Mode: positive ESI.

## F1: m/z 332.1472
intense	149.060 [C9H9O2+]
moderate	105.031 151.096 [C6H15O4+]
faint	127.895 151.060 [C5H11O5+] 167.076 217.029 236.967 238.984 266.204 273.067 313.240
Result: Ion formula C18H22NO5+; adduct and structure open. A better scan would help confirm this. (p = 0.96). Retention time: 0.9 min.
Possible structures for C18H18O5 [M+NH4]+ (probability): Diethylene glycol dibenzoate, O=C(OCCOCCOC(=O)c1ccccc1)c1ccccc1, p=0.30; other, p=0.70

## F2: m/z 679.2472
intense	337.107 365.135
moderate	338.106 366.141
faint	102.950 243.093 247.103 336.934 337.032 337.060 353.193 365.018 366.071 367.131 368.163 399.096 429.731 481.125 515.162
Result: Ranked ion formulas (unconfirmed): C33H40N2NaO12+ (91% of fragment height). Retention time: 0.9 min.

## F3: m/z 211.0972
intense	149.059 [C9H9O2+ from *CCOC(=O)c1ccccc1]
moderate	105.035 195.122
faint	95.090 148.977 151.175
Result: Likely 2-(2-Hydroxyethoxy)ethyl benzoate, O=C(OCCOCCO)c1ccccc1 (C11H14O4, [M+H]+). Class: Benzene and substituted derivatives. A better scan would help confirm this. (p = 0.74). Retention time: 0.9 min.
Possible structures for C11H14O4 [M+H]+ (probability): 2-(2-Hydroxyethoxy)ethyl benzoate, O=C(OCCOCCO)c1ccccc1, p=0.74; other, p=0.26

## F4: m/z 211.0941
intense	149.059 [C9H9O2+ (loss of C2H6O2)]
moderate	105.032 [C7H5O+] 153.129 155.159 183.107 195.130
faint	105.013 150.054
Result: Tentatively 2-(2-Hydroxyethoxy)ethyl benzoate, O=C(OCCOCCO)c1ccccc1 (C11H14O4, [M+H]+). (p = 0.53). Retention time: 0.9 min.
Possible structures for C11H14O4 [M+H]+ (probability): 2-(2-Hydroxyethoxy)ethyl benzoate, O=C(OCCOCCO)c1ccccc1, p=0.53; other, p=0.47

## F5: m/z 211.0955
intense	105.033 [C7H5O+ benzoyl] 149.059 [C9H9O2+ from *CCOC(=O)c1ccccc1] 150.067 211.096 [C11H15O4+ (precursor)]
moderate	127.119 168.000 171.952 174.999 175.097 192.063 195.111 200.011
faint	99.045 [C5H7O2+] 149.152 197.012
Result: Likely 2-(2-Hydroxyethoxy)ethyl benzoate, O=C(OCCOCCO)c1ccccc1 (C11H14O4, [M+H]+). Class: Benzene and substituted derivatives. A better scan would help confirm this. (p = 0.74). Retention time: 1.0 min.
Possible structures for C11H14O4 [M+H]+ (probability): 2-(2-Hydroxyethoxy)ethyl benzoate, O=C(OCCOCCO)c1ccccc1, p=0.74; other, p=0.26

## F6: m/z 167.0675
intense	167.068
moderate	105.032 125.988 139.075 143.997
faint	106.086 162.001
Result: Best ion formula, uncertain: C5H7N6O+. A better scan would help confirm this. Retention time: 1.0 min.

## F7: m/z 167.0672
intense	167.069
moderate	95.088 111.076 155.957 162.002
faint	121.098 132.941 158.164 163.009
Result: Best ion formula, uncertain: C5H7N6O+. A better scan would help confirm this. Retention time: 1.0 min.

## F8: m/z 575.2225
intense	261.110 337.103 [C18H18NaO5+] 365.134 [C20H22NaO5+]
moderate	178.966 214.009 233.075 259.046 [C10H11O8+] 262.112 302.066 338.099 339.231 364.980 367.141 427.110 435.074 485.029
faint	172.994 [C2H5O9+] 229.057 [C6H13O9+] 255.059 277.064 371.086 [C21H16NaO5+] 395.020
Result: Likely formula C31H36O9 ([M+Na]+, ion C31H36NaO9+). A better scan would help confirm this. (p = 0.74). Retention time: 1.1 min.

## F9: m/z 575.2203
intense	337.102 [C18H18NaO5+] 338.113 365.138
moderate	233.077 [C11H14NaO4+] 239.234 261.063 [C10H13O8+] 261.117 291.087 [C15H15O6+] 316.993 321.110 331.053 338.083 365.069 [C20H13O7+] 365.181 366.122 367.123 381.049 411.052 446.266 475.080 541.306 573.156
Result: Likely formula C31H36O9 ([M+Na]+, ion C31H36NaO9+). A better scan would help confirm this. (p = 0.73). Retention time: 1.1 min.

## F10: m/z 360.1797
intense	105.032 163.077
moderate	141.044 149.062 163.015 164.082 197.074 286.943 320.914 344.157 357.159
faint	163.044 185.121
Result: Best ion formula, uncertain: C20H26NO5+. Much of the strong signal is not assigned to this ion. Retention time: 1.2 min.

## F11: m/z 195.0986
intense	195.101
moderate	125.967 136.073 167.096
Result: Best ion formula, uncertain: C9H16NaO3+. A better scan would help confirm this. Retention time: 1.3 min.

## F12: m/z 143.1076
intense	125.095 [C8H13O+ (loss of H2O)] 143.108 [C8H15O2+ (precursor)]
faint	85.071 107.091 108.956 124.940 125.957 131.976
Result: Likely formula C8H14O2 ([M+H]+, ion C8H15O2+). A better scan would help confirm this. (p = 0.80). Retention time: 1.3 min.
Possible structures for C8H14O2 [M+H]+ (probability): CCCC1CCCC(=O)O1, p=0.19; gamma-Octanolactone, CCCCC1CCC(=O)O1, p=0.07; other, p=0.74

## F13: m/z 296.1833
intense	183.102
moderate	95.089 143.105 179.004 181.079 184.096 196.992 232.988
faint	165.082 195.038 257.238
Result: Ranked ion formulas (unconfirmed): C16H26NO4+ (39% of fragment height). Retention time: 1.4 min.

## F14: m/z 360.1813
intense	163.077 [C10H11O2+]
moderate	227.052 229.075 245.072 246.084
faint	105.037 164.075 192.975 195.047 339.214 343.106 358.157
Result: Likely Di(propylene glycol) dibenzoate, CC(COCC(C)OC(=O)c1ccccc1)OC(=O)c1ccccc1 or a close isomer (C20H22O5, [M+NH4]+). Class: Benzene and substituted derivatives. A better scan would help confirm this. (p = 0.79). Retention time: 1.4 min.
Possible structures for C20H22O5 [M+NH4]+ (probability): Di(propylene glycol) dibenzoate, CC(COCC(C)OC(=O)c1ccccc1)OC(=O)c1ccccc1, p=0.46; 2-(2-benzoyloxypropoxy)propyl benzoate, CC(COC(=O)c1ccccc1)OCC(C)OC(=O)c1ccccc1, p=0.19; 2-(1-benzoyloxypropan-2-yloxy)propyl benzoate, CC(COC(=O)c1ccccc1)OC(C)COC(=O)c1ccccc1, p=0.09; 3-(3-benzoyloxypropoxy)propyl benzoate, O=C(OCCCOCCCOC(=O)c1ccccc1)c1ccccc1, p=0.08; other, p=0.18

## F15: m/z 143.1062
intense	125.096 [C8H13O+ (loss of H2O)] 143.107 [C8H15O2+ (precursor)]
moderate	107.084 [C8H11+ (loss of 2 H2O)] 125.075
faint	85.071 97.078 107.067 126.098
Result: Likely formula C8H14O2 ([M+H]+, ion C8H15O2+). A better scan would help confirm this. (p = 0.90). Retention time: 1.4 min.
Possible structures for C8H14O2 [M+H]+ (probability): gamma-Octanolactone, CCCCC1CCC(=O)O1, p=0.38; 5,5-dimethyloxepan-2-one, CC1(C)CCOC(=O)CC1, p=0.10; 2-hydroxy-2,5,5-trimethylcyclopentan-1-one, CC1(C)CCC(C)(O)C1=O, p=0.04; other, p=0.48

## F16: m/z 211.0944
intense	105.032 149.060 [C9H9O2+ from *CCOC(=O)c1ccccc1]
moderate	107.090 149.022 [C8H5O3+ (loss of C3H10O)] 203.092 211.094
faint	95.079
Result: Likely 2-(2-Hydroxyethoxy)ethyl benzoate, O=C(OCCOCCO)c1ccccc1 (C11H14O4, [M+H]+). Class: Benzene and substituted derivatives. A better scan would help confirm this. (p = 0.71). Retention time: 1.4 min.
Possible structures for C11H14O4 [M+H]+ (probability): 2-(2-Hydroxyethoxy)ethyl benzoate, O=C(OCCOCCO)c1ccccc1, p=0.71; other, p=0.29

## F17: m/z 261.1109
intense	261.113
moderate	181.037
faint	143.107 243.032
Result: Ion formula C13H18NaO4+; adduct and structure open. This ion alone may not settle the call. Retention time: 1.4 min.

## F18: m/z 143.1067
intense	125.095 [C8H13O+ (loss of H2O)] 143.107 [C8H15O2+ (precursor)]
faint	85.060 97.088 97.106 98.103 107.067 107.086 [C8H11+ (loss of 2 H2O)] 125.066 126.056
Result: Likely formula C8H14O2 ([M+H]+, ion C8H15O2+). A better scan would help confirm this. (p = 0.87). Retention time: 1.4 min.
Possible structures for C8H14O2 [M+H]+ (probability): gamma-Octanolactone, CCCCC1CCC(=O)O1, p=0.21; 5-hydroxy-3-methylhept-6-en-2-one, C=CC(O)CC(C)C(C)=O, p=0.05; 5-ethenyl-6-methyloxan-2-ol, C=CC1CCC(O)OC1C, p=0.05; other, p=0.69

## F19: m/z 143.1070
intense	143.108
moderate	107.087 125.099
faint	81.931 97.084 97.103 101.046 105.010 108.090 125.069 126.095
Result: Ion formula C8H15O2+; adduct and structure open. A better scan would help confirm this. Retention time: 1.5 min.

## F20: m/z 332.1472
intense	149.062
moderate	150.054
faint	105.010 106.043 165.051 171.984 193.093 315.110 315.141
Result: Ion formula C18H22NO5+; adduct and structure open. A better scan would help confirm this. Much of the strong signal is not assigned to this ion. Retention time: 1.5 min.

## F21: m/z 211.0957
intense	149.059 [C9H9O2+ (loss of C2H6O2)]
moderate	105.035 [C7H5O+] 123.045 [C7H7O2+ (loss of C4H8O2)] 150.067 169.103 170.081 193.123
Result: [M+H]+ of C11H14O4; a weak lead is 2-(2-Hydroxyethoxy)ethyl benzoate, O=C(OCCOCCO)c1ccccc1 or something close to it. Class: Benzene and substituted derivatives. (p = 0.51). Retention time: 1.5 min.
Possible structures for C11H14O4 [M+H]+ (probability): 2-(2-Hydroxyethoxy)ethyl benzoate, O=C(OCCOCCO)c1ccccc1, p=0.48; other, p=0.52

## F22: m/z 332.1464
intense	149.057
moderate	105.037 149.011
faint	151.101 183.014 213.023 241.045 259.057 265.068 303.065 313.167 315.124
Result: Ion formula C18H22NO5+; adduct and structure open. A better scan would help confirm this. Much of the strong signal is not assigned to this ion. Retention time: 1.5 min.

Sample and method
Species: Homo sapiens
Instrument: maXis
Preparation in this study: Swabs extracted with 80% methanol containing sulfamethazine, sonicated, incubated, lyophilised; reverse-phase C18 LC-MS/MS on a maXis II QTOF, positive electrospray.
Material: skin swab
Treatment: decomposition of donor body outdoors
Clinical group: deceased
Method: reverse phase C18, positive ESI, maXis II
Extract: 80% methanol
Data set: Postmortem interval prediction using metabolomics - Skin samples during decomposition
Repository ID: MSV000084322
